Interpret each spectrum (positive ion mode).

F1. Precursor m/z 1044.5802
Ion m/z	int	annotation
107.0488	12	C7H7O+
133.0645	8	C9H9O+
135.0800	100	C9H11O+
136.0835	4
147.0800	4
161.0956	4
173.0956	31	C12H13O+
175.1112	3
191.1061	37	C12H15O2+
267.1372	4
285.1477	4
309.2050	10	C18H29O4+
325.1787	21	C21H25O3+
327.1942	4
457.2357	6	C30H33O4+
475.2460	4
609.3188	4
741.3762	4
Interpretation: C63H82NO12+; most likely C63H78O12 as [M+NH4]+. No structure assigned. Observed at 514 s.

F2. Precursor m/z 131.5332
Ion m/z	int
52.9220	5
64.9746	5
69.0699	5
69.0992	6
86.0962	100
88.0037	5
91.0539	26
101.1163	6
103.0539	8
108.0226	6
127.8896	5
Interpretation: Formula: undetermined. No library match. Observed at 513 s.

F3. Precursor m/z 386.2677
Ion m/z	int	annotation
95.0853	6	C7H11+
119.0852	5	C9H11+
170.1170	46	C9H16NO2+
173.1320	27	C13H17+
175.1476	10	C13H19+
182.1171	7	C10H16NO2+
189.1633	6	C14H21+ loss of C10H15NO3
191.1789	16	C14H23+ loss of C10H13NO3
196.0961	9	C10H14NO3+ loss of C14H22
196.1327	25	C11H18NO2+ loss of C13H18O
199.1475	8	C15H19+ loss of C9H17NO3
214.1067	93
215.1102	6
311.1870	5
358.2730	5	C23H36NO2+ loss of CO
368.2572	60	C24H34NO2+ loss of H2O
369.2604	9
386.2675	100	precursor
Interpretation: C24H36NO3+; most likely C24H35NO3 as [M+H]+. No structure assigned. Observed at 514 s.

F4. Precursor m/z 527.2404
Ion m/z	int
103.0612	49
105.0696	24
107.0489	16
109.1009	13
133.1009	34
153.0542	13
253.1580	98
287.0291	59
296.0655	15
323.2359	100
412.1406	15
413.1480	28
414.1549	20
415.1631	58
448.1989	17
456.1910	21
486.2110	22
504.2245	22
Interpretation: By mass alone: 153.0542 C8H9O3+, 133.1009 C10H13+, 109.1009 C8H13+, 107.0489 C7H7O+, 105.0696 C8H9+. Formula: undetermined. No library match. Observed at 512 s.

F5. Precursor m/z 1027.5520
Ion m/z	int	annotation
101.0594	3
105.0696	5	C8H9+
107.0488	11	C7H7O+
133.0644	20	C9H9O+
135.0800	100	C9H11O+
136.0834	4
147.0800	4	C10H11O+
161.0955	3
173.0956	36	C12H13O+
175.1112	4
191.1061	22	C12H15O2+
285.1476	12	C18H21O3+
309.2050	10	C18H29O4+
325.1786	26	C21H25O3+
327.1941	4
457.2357	7	C30H33O4+
609.3182	5	C39H45O6+
741.3757	4	C48H53O7+
Interpretation: Best ion formula, uncertain: C63H79O12+. Observed at 514 s.

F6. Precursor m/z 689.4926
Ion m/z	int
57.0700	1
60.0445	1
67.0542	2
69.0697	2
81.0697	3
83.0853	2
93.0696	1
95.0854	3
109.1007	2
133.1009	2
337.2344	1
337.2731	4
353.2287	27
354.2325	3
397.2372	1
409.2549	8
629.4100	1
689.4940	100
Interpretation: By mass alone: 133.1009 C10H13+, 109.1007 C8H13+, 95.0854 C7H11+, 83.0853 C6H11+, 81.0697 C6H9+, 69.0697 C5H9+, 67.0542 C5H7+. Candidate ion formulas, none certain: C36H69N2O10+ 0.17. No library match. Observed at 514 s.

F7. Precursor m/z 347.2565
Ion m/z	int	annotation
57.0700	18	C4H9+
69.0698	80	C5H9+
81.0696	17	C6H9+
83.0853	27	C6H11+
93.0697	24	C7H9+
95.0853	24	C7H11+
107.0852	25	C8H11+
109.1009	32	C8H13+
121.1009	20	C9H13+
125.1322	20	C9H17+
147.1164	18	C11H15+
149.1321	83	C11H17+ loss of C11H18O3
191.1062	40	C12H15O2+ loss of C10H20O
219.2102	20	C16H27+ loss of C6H8O3
315.2308	100	C21H31O2+ loss of CH4O
316.2343	15
329.2104	21
347.2569	41	precursor
Interpretation: C22H35O3+; most likely C22H34O3 as [M+H]+. No structure assigned. Observed at 511 s.
Candidates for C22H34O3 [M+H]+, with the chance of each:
Volemolide, COC12CCC3(C)C(CCC3C(C)C=CC(C)C(C)C)C1=CC(=O)O2 (0.43)
COC(=O)C1=CC(=O)CCC2(C)C1CCC2C(C)C=CC(C)C(C)C (0.06)
Demethylincisterol A5, CC(=CC(C)C1CCC2C3=CC(=O)OC3(O)CCC21C)C(C)C(C)C (0.04)
not listed (0.47)

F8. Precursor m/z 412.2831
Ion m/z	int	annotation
69.0698	9	C5H9+
97.0645	5	C6H9O+
143.0851	8	C11H11+
170.1170	17	C9H16NO2+
182.1170	71	C10H16NO2+
196.0961	11	C10H14NO3+
196.1328	8	C11H18NO2+
213.1632	14	C16H21+ loss of C10H17NO3
214.1067	100
215.1103	7
217.1944	9	C16H25+ loss of C10H13NO3
224.1638	6	C13H22NO2+ loss of C13H16O
225.1633	10	C17H21+ loss of C9H17NO3
231.1736	9	C16H23O+ loss of C10H15NO2
384.2886	10	C25H38NO2+ loss of CO
394.2726	28	C26H36NO2+ loss of H2O
395.2758	6
412.2830	63	precursor
Interpretation: Ion formula C26H38NO3+; adduct and structure open. Observed at 515 s.

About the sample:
Instrument: Q Exactive
Preparation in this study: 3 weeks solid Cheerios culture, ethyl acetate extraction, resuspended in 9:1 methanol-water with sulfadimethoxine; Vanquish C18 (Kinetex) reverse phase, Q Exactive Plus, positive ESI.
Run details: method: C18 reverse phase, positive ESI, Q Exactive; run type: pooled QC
Study: Chemical and Genetic Fungal Diversity
